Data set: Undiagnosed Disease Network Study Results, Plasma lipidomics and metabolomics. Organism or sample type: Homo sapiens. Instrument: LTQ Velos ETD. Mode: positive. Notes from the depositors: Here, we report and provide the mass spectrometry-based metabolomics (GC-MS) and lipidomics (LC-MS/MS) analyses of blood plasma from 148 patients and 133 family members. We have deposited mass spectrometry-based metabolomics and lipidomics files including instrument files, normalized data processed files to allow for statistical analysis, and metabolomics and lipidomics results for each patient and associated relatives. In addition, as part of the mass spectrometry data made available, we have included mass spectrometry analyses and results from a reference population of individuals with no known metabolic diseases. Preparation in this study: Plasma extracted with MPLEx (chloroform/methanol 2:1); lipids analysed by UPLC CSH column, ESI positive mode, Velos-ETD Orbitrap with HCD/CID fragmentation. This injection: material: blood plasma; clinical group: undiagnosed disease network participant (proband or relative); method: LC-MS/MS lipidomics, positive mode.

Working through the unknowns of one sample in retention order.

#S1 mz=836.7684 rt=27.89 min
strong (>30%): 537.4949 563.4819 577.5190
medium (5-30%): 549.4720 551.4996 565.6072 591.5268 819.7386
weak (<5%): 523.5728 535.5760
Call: Ion formula probably C52H102NO6+.

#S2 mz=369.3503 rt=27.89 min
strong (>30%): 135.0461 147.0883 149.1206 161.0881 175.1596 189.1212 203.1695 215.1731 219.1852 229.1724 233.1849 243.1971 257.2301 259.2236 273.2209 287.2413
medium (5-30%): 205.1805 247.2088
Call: Composition C27H45+; not identified further. A better scan would help confirm this. Some main peaks are unassigned, so the spectrum may be mixed.

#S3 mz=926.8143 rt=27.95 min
strong (>30%): 577.5514 603.5676 909.8124 [C59H107NO5+•]
medium (5-30%): 625.5453 627.5746 629.6116 653.5731 891.7847
weak (<5%): 289.3477 297.2375 313.3129 315.2914 339.2981 551.5167 575.5154 601.5951 605.6190 631.5930
Call: Ion formula probably C59H108NO6+.

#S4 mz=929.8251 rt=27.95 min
strong (>30%): 95.0853 [C7H11+] 109.1010 [C8H13+] 123.1162 [C9H15+] 133.1019 [C10H13+] 135.1166 [C10H15+] 578.5228 579.5314 580.5331 [C39H68N2O+•] 601.5233 605.5460 [C34H73N2O6+] 606.5419 628.5374 629.5402 630.5477 [C40H72NO4+] 645.4858 655.5539 [C42H73NO4+•] 656.5677 673.5205
Call: Ion formula probably C58H109N2O6+. Another ion of the same compound would help confirm this.

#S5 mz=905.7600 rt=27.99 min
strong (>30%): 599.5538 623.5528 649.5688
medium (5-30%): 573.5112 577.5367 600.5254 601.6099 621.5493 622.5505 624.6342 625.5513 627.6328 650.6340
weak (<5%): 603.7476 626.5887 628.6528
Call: Ion formula probably C59H101O6+. A better scan would help confirm this.

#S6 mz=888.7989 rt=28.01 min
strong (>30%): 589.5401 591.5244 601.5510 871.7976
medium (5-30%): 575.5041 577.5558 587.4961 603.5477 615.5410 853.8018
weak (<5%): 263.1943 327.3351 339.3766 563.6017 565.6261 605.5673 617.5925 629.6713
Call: Composition C56H106NO6+; not identified further.

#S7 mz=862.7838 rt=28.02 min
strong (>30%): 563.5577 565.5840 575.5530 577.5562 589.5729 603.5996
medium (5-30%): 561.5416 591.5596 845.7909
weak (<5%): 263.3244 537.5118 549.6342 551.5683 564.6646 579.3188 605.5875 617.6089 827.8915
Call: Composition C54H104NO6+; not identified further. A better scan would help confirm this.

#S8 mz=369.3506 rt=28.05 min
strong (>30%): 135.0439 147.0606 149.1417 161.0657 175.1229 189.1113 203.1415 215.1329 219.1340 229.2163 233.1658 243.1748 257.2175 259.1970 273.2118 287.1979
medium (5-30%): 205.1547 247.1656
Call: Composition C27H45+; not identified further. A better scan would help confirm this. Some main peaks are unassigned, so the spectrum may be mixed.

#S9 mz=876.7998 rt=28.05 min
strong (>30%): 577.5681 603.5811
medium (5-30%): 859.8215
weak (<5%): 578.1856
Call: Composition C55H106NO6+; not identified further. A better scan would help confirm this.

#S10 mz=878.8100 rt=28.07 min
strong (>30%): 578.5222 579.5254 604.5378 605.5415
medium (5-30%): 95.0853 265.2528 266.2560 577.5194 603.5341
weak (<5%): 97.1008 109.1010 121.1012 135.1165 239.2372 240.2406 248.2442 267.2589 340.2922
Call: Ion formula probably C55H106NO6+. The selected precursor is its M+2 isotope peak.

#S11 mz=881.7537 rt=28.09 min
strong (>30%): 599.5350 [C38H72NaO3+] 625.5438
medium (5-30%): 577.5494 600.5255 603.5532 [C36H75O6+] 626.5389
weak (<5%): 578.5420 579.5641 580.5774 581.5477 582.5720 604.5475 605.5501 606.6043 607.6655
Call: C55H102NaO6+; most likely C55H102O6 as [M+Na]+. No structure assigned. Likely class: Glycerolipids. A better scan would help confirm this.

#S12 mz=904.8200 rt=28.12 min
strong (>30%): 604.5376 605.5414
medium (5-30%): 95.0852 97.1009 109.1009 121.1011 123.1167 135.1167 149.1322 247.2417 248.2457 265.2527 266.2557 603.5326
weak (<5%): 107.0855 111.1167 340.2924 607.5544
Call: Ion formula probably C57H108NO6+. The selected precursor is its M+2 isotope peak.

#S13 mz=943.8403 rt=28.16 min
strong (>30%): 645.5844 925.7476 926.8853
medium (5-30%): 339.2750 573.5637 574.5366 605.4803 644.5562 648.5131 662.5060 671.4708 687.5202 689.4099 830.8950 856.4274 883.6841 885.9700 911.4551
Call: Ion formula probably C59H111N2O6+. Another ion of the same compound would help confirm this. Some main peaks are unassigned, so the spectrum may be mixed.

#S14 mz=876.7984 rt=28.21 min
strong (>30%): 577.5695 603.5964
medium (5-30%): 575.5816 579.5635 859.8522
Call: Ion formula probably C55H106NO6+.

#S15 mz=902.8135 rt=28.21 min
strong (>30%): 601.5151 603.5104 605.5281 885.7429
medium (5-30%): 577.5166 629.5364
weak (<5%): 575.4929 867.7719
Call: Ion formula probably C57H108NO6+. Some main peaks are unassigned, so the spectrum may be mixed.
